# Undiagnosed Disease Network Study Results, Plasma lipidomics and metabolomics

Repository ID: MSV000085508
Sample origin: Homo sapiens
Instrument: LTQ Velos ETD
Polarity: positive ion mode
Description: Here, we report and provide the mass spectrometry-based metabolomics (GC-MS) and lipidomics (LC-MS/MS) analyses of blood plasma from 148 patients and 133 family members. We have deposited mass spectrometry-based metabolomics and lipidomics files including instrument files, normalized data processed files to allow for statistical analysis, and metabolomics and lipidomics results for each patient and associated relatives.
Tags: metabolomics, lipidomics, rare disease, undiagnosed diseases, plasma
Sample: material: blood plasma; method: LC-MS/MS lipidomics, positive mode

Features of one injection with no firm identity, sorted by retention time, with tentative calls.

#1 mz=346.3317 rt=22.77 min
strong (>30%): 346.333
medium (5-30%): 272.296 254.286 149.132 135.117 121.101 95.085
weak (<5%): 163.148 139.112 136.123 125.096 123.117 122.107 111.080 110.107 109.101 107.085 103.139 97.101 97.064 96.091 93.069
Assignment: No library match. Ranked ion formulas (unconfirmed): C20H44NO3+ (73% of fragment height). Fragments with one fitting formula: 139.112 C9H15O+, 135.117 C10H15+, 125.096 C8H13O+, 123.117 C9H15+, 121.101 C9H13+, 111.080 C7H11O+, 109.101 C8H13+, 107.085 C8H11+, 97.101 C7H13+, 95.085 C7H11+, 93.069 C7H9+.

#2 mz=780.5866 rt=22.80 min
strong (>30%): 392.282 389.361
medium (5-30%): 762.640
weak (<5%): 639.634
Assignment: Ion formula probably C45H83NO7P+. Likely class: Glycerophospholipids. This scan alone may not settle the call.
Peak assignments: 389.361: C23H49O4+

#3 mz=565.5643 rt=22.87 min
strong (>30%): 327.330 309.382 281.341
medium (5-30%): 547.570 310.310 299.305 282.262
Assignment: Composition C36H73N2O2+; not identified further. This scan alone may not settle the call. Some main peaks are unassigned, so the spectrum may be mixed.

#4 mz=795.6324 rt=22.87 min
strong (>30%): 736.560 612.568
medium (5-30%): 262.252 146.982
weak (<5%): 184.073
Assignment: C44H89N2NaO6P+; most likely C44H89N2O6P as [M+Na]+. No structure assigned. Likely class: Sphingolipids.
Peak assignments: 736.560: C41H80NNaO6P+ loss of C3H9N | 262.252: C18H32N+ | 146.982: C2H5NaO4P+

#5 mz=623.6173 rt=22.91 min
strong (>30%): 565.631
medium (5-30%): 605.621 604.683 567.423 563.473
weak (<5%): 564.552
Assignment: Reads as inorganic or metal-containing ion. This scan alone may not settle the call.

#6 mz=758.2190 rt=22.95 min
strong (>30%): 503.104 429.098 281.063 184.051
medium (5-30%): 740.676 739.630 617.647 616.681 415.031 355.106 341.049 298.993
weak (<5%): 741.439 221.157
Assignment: Reads as siloxane background ion. This scan alone may not settle the call.

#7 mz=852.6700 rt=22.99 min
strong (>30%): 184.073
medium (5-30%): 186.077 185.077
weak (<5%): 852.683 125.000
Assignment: Probably PC O-42:5, C50H92NO7P, as [M+H]+. What was isolated is the M+2 isotope of that ion.

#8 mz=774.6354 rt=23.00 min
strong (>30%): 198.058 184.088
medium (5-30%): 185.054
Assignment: Probably PC O-36:1, C44H88NO7P, as [M+H]+. This scan alone may not settle the call.

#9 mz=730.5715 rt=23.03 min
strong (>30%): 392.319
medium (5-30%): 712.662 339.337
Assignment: Composition C41H81NO7P+; not identified further. Likely class: Glycerophospholipids. This scan alone may not settle the call.

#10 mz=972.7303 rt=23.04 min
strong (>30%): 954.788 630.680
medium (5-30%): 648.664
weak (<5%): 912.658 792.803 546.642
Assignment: Composition C54H102NO13+; not identified further. This scan alone may not settle the call.

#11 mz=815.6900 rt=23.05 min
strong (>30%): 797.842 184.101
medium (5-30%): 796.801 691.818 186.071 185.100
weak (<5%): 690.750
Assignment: Tentatively the lipid SM 42:2;O2 (C47H93N2O6P, [M+H]+). What was isolated is the M+2 isotope of that ion.

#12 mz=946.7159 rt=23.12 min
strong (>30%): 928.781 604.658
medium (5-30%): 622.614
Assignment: Composition C52H100NO13+; not identified further. This scan alone may not settle the call. Some main peaks are unassigned, so the spectrum may be mixed.

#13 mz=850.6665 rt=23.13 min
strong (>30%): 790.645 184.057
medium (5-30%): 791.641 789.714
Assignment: Composition C50H93NO7P+; not identified further. This scan alone may not settle the call.

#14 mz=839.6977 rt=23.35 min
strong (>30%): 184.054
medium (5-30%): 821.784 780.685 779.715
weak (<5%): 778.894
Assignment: Ion formula probably C49H96N2O6P+. This scan alone may not settle the call.

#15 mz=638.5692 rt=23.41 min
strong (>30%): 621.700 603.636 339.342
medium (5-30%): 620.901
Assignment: Composition C39H76NO5+; not identified further. This scan alone may not settle the call. Some main peaks are unassigned, so the spectrum may be mixed.

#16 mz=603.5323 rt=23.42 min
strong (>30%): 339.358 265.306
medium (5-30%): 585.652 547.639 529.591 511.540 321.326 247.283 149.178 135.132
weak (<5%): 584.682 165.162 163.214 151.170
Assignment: Ion formula probably C39H71O4+. This scan alone may not settle the call.

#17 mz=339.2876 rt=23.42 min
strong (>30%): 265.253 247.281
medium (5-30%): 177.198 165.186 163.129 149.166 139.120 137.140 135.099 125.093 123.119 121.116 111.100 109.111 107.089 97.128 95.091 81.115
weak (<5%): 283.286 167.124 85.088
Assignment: C21H39O3+; most likely C21H38O3 as [M+H]+. No structure assigned.

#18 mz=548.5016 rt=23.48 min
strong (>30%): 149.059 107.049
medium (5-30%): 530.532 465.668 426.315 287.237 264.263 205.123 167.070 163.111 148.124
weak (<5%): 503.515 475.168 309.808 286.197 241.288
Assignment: Likely Irganox 1076, CCCCCCCCCCCCCCCCCCOC(=O)CCc1cc(C(C)(C)C)c(O)c(C(C)(C)C)c1 or a close isomer (C35H62O3, [M+NH4]+). Likely class: Fatty Acyls.
Candidates for C35H62O3 [M+NH4]+, with the chance of each: 0.39 Irganox 1076, CCCCCCCCCCCCCCCCCCOC(=O)CCc1cc(C(C)(C)C)c(O)c(C(C)(C)C)c1 | 0.13 docosyl 3-(3-tert-butyl-4-hydroxyphenyl)propanoate, CCCCCCCCCCCCCCCCCCCCCCOC(=O)CCc1ccc(O)c(C(C)(C)C)c1 | 0.07 hexacosyl 3-(4-hydroxyphenyl)propanoate, CCCCCCCCCCCCCCCCCCCCCCCCCCOC(=O)CCc1ccc(O)cc1 | 0.04 CCCCCCCCCCCCCCC(CCC)OC(=O)CCc1cc(C(C)(C)C)c(O)c(C(C)(C)C)c1 | 0.04 CCCCCCCCCCCC(CCCCCC)OC(=O)CCc1cc(C(C)(C)C)c(O)c(C(C)(C)C)c1 | 0.33 none of these
Peak assignments: 287.237: C20H31O+ | 241.288: C17H37+ | 167.070: C9H11O3+ | 163.111: C11H15O+ | 149.059: C9H9O2+ | 107.049: C7H7O+

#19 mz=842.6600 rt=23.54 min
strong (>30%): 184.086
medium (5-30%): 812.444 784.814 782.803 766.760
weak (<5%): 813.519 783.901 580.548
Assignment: Composition C48H93NO8P+; not identified further. Likely class: Glycerophospholipids. This scan alone may not settle the call.

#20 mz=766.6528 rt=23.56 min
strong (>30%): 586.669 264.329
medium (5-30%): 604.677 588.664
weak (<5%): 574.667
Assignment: Composition C46H88NO7+; not identified further. This scan alone may not settle the call. Some main peaks are unassigned, so the spectrum may be mixed.

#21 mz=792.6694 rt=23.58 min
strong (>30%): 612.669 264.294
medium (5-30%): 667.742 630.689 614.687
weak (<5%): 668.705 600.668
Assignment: Composition C48H90NO7+; not identified further. This scan alone may not settle the call.

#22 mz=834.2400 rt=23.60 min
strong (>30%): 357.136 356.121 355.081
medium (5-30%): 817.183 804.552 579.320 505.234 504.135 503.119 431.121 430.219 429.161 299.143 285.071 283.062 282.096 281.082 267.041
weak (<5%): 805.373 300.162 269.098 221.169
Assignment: Reads as siloxane background ion. This scan alone may not settle the call.
